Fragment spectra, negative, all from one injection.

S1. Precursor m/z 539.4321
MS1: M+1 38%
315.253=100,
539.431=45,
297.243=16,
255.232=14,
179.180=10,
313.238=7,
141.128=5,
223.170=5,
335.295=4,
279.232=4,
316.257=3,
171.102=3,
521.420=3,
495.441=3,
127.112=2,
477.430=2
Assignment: C32H59O6-; most likely C32H60O6 as [M-H]-. No structure assigned. Observed at 680 s. Energy setting: 35.

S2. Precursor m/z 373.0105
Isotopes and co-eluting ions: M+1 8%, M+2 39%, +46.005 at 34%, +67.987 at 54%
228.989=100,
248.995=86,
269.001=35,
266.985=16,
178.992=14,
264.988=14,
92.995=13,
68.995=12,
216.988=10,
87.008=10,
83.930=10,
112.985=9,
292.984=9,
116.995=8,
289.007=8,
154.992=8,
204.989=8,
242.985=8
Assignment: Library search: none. No confident formula. Observed at 679 s. Energy setting: 35.

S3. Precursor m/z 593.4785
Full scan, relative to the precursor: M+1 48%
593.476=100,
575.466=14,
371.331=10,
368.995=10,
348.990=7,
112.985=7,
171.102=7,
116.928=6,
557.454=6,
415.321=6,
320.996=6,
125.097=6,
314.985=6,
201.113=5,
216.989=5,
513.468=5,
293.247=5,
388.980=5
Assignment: Tentative composition C36H65O6-. Observed at 687 s. Energy setting: 35.

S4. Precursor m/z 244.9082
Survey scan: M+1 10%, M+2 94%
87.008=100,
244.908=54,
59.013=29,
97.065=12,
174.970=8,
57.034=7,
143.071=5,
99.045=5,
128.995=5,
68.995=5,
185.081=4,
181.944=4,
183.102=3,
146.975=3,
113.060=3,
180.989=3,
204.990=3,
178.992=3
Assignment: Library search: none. Ranked ion formulas (unconfirmed): C5H3Cl2O5S-, score 0.10. Observed at 681 s. Energy setting: 35.

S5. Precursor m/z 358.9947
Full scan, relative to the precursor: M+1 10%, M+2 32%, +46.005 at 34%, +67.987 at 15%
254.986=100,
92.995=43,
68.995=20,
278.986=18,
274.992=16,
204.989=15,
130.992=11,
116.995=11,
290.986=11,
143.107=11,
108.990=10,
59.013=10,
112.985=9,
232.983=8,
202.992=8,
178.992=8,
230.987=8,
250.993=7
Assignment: Likely metal adduct ion. A better scan would help confirm this. Observed at 677 s. Energy setting: 35.

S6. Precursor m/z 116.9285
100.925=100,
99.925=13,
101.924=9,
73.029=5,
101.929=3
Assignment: Likely inorganic or metal-containing ion. Observed at 683 s. Energy setting: 35.

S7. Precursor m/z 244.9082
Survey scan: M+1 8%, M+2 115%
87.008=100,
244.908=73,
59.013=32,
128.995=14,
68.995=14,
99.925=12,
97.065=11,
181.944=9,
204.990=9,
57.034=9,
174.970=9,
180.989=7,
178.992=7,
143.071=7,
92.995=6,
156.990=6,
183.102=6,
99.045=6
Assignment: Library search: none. No confident formula. Observed at 678 s. Energy setting: 35.

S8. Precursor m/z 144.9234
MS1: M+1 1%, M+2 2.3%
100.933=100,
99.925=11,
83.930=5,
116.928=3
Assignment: Likely inorganic or metal-containing ion. Observed at 680 s. Energy setting: 35.

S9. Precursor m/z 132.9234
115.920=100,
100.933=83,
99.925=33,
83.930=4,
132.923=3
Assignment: Likely inorganic or metal-containing ion. Observed at 678 s. Energy setting: 35.

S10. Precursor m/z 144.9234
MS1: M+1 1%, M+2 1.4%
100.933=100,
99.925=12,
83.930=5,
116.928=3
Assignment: Likely inorganic or metal-containing ion. Observed at 683 s. Energy setting: 35.

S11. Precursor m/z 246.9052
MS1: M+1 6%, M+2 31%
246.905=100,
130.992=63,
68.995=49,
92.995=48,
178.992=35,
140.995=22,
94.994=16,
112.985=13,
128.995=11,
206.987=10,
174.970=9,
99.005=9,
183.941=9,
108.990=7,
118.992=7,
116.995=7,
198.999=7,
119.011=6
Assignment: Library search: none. No confident formula. Observed at 677 s. Energy setting: 35.

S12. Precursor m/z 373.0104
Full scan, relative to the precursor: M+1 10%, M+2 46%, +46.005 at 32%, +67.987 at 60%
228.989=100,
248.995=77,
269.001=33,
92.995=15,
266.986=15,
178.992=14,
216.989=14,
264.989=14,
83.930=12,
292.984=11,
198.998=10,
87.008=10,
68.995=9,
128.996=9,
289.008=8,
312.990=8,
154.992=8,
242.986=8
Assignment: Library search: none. No confident formula. Observed at 675 s. Energy setting: 35.

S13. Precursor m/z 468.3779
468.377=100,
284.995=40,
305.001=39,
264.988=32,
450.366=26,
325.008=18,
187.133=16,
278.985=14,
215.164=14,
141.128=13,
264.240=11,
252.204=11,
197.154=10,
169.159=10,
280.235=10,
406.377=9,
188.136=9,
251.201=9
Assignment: Composition C28H51O5-; not identified further. The selected precursor is its M+1 isotope peak. The spectrum may be mixed. Observed at 682 s. Energy setting: 35.

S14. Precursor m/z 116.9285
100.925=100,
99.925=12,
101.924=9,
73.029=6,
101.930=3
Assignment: Likely inorganic or metal-containing ion. Observed at 679 s. Energy setting: 35.

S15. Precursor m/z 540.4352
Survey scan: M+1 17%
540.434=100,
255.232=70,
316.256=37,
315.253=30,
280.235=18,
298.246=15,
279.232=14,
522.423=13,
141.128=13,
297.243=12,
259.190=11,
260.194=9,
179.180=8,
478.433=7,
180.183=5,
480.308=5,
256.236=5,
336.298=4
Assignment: Composition C32H59O6-; not identified further. The selected precursor is its M+1 isotope peak. Observed at 687 s. Energy setting: 35.

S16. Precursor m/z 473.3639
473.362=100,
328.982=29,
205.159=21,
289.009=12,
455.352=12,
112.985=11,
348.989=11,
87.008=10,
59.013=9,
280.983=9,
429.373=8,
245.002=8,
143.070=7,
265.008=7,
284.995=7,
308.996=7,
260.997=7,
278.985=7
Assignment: Tentative composition C30H49O4-. The spectrum may be mixed. Observed at 681 s. Energy setting: 35.

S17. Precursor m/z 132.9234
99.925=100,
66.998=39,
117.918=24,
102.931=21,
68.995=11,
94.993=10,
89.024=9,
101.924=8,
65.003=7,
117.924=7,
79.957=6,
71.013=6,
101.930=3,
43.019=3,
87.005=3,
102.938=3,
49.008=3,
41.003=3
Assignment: Likely inorganic or metal-containing ion. A better scan would help confirm this. Observed at 686 s. Energy setting: 35.

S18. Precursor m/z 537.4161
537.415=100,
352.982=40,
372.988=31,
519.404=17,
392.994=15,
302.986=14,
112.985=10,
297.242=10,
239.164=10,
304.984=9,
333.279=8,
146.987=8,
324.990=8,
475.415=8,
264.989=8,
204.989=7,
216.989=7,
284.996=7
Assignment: C32H57O6-; most likely C32H58O6 as [M-H]-. No structure assigned. The spectrum may be mixed. Observed at 679 s. Energy setting: 35.

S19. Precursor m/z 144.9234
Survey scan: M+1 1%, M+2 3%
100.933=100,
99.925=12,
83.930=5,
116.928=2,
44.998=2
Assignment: Likely inorganic or metal-containing ion. Observed at 677 s. Energy setting: 35.

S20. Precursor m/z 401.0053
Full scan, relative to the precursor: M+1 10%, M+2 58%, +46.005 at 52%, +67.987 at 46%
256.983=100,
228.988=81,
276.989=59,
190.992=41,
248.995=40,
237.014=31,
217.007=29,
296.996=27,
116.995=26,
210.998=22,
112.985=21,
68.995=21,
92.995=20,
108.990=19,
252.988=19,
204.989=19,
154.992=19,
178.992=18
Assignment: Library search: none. No confident formula. Observed at 679 s. Energy setting: 35.

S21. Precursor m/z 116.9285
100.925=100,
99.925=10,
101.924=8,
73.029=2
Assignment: Likely inorganic or metal-containing ion. Observed at 687 s. Energy setting: 35.

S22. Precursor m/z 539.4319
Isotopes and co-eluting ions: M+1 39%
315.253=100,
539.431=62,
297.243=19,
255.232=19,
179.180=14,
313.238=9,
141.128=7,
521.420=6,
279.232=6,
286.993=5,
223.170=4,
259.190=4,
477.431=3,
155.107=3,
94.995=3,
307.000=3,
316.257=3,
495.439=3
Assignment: C32H59O6-; most likely C32H60O6 as [M-H]-. No structure assigned. Observed at 683 s. Energy setting: 35.

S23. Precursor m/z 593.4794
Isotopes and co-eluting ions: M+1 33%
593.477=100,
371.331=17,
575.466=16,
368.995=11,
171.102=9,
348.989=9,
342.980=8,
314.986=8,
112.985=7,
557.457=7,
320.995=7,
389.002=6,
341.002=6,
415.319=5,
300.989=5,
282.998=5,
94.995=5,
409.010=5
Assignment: Tentative composition C36H65O6-. Observed at 680 s. Energy setting: 35.

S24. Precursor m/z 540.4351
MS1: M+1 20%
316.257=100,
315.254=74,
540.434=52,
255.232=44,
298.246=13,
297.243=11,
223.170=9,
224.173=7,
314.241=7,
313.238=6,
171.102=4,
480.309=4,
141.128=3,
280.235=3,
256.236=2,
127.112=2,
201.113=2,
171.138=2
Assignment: Composition C32H59O6-; not identified further. The selected precursor is its M+1 isotope peak. Observed at 676 s. Energy setting: 35.

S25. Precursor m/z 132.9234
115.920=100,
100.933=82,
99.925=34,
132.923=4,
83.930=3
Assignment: Likely inorganic or metal-containing ion. Observed at 684 s. Energy setting: 35.

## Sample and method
Organism or sample type: Homo sapiens
MS platform: Thermo Orbitrap Fusion Lumos Tribrid
Preparation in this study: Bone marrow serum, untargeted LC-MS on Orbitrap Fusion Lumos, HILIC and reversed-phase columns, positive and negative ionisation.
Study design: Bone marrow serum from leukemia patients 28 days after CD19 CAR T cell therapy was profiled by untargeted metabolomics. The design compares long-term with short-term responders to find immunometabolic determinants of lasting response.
Sample metadata: time: day 28 after CAR T infusion; treatment: CD19 CAR T cell therapy; method: reversed-phase negative; clinical group: leukemia, short-term responder to CD19 CAR T therapy; material: bone marrow serum
Dataset: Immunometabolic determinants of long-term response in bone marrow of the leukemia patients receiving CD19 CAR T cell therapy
